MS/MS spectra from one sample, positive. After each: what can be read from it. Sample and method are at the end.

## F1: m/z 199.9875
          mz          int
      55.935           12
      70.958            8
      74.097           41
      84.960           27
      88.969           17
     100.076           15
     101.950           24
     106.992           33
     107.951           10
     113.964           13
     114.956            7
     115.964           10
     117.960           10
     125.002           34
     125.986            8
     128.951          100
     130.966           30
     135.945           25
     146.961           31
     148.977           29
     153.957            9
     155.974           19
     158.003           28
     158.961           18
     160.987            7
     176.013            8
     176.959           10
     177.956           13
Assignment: Likely inorganic or metal-containing ion. Elutes at 30.7 min.

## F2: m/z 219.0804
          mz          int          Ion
      84.960            2
     105.070            3
     109.101            2
     111.044            3
     111.081            3
     119.086            2
     121.101            2
     128.951            3
     129.147            2
     131.001            3
     133.101            3
     135.117            2
     149.012            5
     154.932            3
     154.942            3
     155.070            6
     163.112            2
     172.940            4
     173.081            3
     176.972            5
     177.007            2
     191.085           54    C15H11+
     192.089           10
     203.143           10
     205.159            7
     217.105            5
     217.235           14
     219.080          100 C16H11O+ (precursor)
Assignment: Likely formula C16H10O ([M+H]+, ion C16H11O+). Elutes at 30.8 min.

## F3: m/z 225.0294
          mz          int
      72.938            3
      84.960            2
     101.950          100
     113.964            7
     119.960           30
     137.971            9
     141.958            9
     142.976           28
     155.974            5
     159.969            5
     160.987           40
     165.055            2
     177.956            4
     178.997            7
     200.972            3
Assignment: Likely inorganic or metal-containing ion. Elutes at 30.6 min.

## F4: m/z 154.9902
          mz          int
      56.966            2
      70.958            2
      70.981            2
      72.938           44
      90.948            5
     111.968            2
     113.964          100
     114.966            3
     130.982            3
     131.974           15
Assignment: Likely inorganic or metal-containing ion. Elutes at 30.9 min.

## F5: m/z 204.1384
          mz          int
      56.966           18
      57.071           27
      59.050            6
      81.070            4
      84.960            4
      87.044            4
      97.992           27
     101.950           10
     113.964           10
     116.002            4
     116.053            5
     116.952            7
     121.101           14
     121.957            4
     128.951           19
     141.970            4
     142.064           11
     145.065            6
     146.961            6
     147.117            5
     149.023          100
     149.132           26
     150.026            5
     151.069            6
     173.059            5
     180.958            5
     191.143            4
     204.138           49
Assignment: Ion formula probably C13H18NO+. This spectrum alone may not be enough to confirm it. Much of the strong signal is not assigned to this ion. Elutes at 30.8 min.

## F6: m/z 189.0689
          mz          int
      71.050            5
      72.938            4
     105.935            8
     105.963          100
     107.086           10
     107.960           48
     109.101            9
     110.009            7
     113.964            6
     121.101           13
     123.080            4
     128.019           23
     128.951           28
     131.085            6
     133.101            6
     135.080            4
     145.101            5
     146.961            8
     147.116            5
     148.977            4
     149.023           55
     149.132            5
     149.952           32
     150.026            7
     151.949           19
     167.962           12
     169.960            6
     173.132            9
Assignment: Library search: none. Formula: undetermined. Small ions: 121.101 C9H13+, 109.101 C8H13+, 107.086 C8H11+. Elutes at 30.8 min.

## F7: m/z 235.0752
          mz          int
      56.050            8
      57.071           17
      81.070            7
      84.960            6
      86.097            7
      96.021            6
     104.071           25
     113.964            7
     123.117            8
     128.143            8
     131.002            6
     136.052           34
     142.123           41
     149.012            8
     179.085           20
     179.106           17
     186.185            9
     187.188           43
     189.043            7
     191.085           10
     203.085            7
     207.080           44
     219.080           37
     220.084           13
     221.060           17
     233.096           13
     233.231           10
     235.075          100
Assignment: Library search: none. Formula: undetermined. Neutral losses: CO to 207.080, CO2 to 191.085. Small ions: 104.071 C4H10NO2+, 86.097 C5H12N+, 81.070 C6H9+. Elutes at 30.8 min.

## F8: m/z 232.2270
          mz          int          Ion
      58.066            4     C3H8N+
      86.097           23    C5H12N+
      99.081            4    C6H11O+
     100.112           12    C6H14N+
     114.128            6    C7H16N+
     128.143           31    C8H18N+
     129.147            3
     186.185          100  C11H24NO+
     187.188           14
     200.201            2
     208.954            7
     214.216            3
     219.080            7
     232.227           15 C13H30NO2+ (precursor)
Assignment: Likely formula C13H29NO2 ([M+H]+, ion C13H30NO2+). Elutes at 30.8 min.

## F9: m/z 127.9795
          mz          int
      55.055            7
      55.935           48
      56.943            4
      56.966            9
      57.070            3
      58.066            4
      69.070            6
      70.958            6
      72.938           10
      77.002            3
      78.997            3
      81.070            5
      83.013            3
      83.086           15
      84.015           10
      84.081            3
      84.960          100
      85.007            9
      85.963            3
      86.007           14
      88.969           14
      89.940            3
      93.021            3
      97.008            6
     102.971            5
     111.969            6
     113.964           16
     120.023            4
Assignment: Likely inorganic or metal-containing ion. Elutes at 30.6 min.

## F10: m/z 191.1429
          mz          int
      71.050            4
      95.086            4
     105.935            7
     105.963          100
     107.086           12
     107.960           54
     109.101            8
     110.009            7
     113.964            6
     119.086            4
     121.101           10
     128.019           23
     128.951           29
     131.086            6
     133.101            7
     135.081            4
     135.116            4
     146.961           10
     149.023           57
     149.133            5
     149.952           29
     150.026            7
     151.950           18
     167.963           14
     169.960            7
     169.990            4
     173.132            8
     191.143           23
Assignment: Ion formula probably C13H19O+. Much of the strong signal is not assigned to this ion. Elutes at 30.8 min.

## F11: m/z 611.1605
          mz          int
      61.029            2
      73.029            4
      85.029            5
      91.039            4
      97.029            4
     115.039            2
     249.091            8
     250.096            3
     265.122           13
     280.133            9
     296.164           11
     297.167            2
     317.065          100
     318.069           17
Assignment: The ion is C27H31O16+. Elutes at 30.7 min.

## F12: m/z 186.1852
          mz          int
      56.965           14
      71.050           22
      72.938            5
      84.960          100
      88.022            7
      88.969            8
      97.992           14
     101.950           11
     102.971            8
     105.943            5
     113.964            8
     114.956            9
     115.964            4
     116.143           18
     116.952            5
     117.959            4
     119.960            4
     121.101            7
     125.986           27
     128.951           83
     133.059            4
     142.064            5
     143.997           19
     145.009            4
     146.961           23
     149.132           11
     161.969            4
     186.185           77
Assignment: The ion is C11H24NO+. May be an in-source fragment. Much of the strong signal is not assigned to this ion. Elutes at 30.7 min.

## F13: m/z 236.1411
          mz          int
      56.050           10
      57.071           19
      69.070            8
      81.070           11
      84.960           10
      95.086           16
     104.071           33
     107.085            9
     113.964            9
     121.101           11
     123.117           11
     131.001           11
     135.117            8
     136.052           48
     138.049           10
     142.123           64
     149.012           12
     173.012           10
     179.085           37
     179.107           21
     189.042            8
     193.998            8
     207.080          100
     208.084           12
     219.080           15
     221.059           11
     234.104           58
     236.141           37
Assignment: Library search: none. Formula: undetermined. Small ions: 142.123 C8H16NO+, 135.117 C10H15+, 123.117 C9H15+, 121.101 C9H13+, 107.085 C8H11+, 104.071 C4H10NO2+, 95.086 C7H11+, 81.070 C6H9+, 69.070 C5H9+, 56.050 C3H6N+. Elutes at 30.8 min.

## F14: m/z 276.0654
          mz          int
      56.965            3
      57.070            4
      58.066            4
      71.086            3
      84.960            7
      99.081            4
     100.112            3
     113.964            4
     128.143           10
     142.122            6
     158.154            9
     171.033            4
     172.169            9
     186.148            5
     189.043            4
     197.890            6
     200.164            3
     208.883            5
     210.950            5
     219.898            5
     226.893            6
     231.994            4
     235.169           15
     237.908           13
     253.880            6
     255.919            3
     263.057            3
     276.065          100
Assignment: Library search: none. Formula: undetermined. Small ions: 100.112 C6H14N+, 99.081 C6H11O+, 71.086 C5H11+, 57.070 C4H9+. Elutes at 30.7 min.

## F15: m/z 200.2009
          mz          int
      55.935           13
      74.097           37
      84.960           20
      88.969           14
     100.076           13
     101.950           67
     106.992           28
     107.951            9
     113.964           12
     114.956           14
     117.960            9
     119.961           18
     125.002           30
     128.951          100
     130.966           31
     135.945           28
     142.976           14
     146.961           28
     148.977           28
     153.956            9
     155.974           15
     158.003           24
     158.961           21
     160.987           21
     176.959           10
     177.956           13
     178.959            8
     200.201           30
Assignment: Likely formula C12H25NO ([M+H]+, ion C12H26NO+). Much of the strong signal is not assigned to this ion. Elutes at 30.8 min.

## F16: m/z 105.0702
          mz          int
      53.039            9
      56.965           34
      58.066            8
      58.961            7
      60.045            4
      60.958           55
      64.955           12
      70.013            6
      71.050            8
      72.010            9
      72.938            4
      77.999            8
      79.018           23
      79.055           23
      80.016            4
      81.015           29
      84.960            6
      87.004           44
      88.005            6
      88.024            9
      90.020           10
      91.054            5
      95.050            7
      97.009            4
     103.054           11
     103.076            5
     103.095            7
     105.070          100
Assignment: Ion formula probably C8H9+. This spectrum alone may not be enough to confirm it. Much of the strong signal is not assigned to this ion. Elutes at 30.8 min.

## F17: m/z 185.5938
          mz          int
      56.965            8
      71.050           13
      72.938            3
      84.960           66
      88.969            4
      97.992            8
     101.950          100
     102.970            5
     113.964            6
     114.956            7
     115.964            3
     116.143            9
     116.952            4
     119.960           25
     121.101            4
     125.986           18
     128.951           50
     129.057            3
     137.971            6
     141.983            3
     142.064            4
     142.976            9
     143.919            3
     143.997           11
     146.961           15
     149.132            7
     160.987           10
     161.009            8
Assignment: Likely inorganic or metal-containing ion. Elutes at 30.7 min.

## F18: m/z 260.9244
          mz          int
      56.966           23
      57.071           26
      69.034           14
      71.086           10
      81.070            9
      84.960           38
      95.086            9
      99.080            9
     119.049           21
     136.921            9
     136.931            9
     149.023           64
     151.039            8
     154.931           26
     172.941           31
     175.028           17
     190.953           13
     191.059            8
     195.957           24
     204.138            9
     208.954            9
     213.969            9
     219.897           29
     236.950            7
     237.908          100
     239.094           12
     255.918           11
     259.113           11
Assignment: Likely inorganic or metal-containing ion. Elutes at 30.7 min.

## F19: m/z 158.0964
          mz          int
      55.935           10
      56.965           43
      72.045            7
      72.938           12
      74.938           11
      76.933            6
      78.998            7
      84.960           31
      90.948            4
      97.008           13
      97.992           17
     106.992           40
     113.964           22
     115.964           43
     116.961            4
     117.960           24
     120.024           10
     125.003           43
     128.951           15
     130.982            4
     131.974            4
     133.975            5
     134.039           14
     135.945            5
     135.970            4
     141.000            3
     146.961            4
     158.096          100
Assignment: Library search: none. Formula: undetermined. Elutes at 30.8 min.

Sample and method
Species: Nelumbo nucifera
Mass spectrometer: Q Exactive
Study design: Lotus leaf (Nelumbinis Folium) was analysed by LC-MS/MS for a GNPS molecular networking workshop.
Sample: method: Q Exactive; material: leaf
Study: Workshop molecular network
